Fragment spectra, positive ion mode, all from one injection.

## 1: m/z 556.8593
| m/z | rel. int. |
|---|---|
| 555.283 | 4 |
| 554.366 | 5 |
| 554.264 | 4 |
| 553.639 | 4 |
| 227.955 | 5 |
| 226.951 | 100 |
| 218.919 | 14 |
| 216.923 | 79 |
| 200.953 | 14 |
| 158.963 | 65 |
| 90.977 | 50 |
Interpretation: Reads as inorganic or metal-containing ion. It comes off at 12.0 min.

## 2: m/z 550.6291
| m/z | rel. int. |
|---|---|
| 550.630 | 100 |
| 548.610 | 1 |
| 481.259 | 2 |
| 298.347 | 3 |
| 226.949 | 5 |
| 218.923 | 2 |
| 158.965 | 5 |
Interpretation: Reads as inorganic or metal-containing ion. It comes off at 12.0 min.

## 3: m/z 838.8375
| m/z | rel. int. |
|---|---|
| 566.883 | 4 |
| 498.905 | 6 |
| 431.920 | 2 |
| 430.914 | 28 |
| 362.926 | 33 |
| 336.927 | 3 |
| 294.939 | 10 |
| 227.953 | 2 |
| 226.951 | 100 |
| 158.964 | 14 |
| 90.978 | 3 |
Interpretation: Reads as salt cluster ion (C12H8O20F6Na11+). It comes off at 12.0 min.

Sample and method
Source given for the study: Marine Sediment
Instrument: impact
Extract: 50% methanol
Material: marine reef sediment
Method: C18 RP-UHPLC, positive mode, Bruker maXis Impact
Project: SEED Sediment Samples Dec 2018
Tags: Marine Sediment, Reef, Soil
Accession: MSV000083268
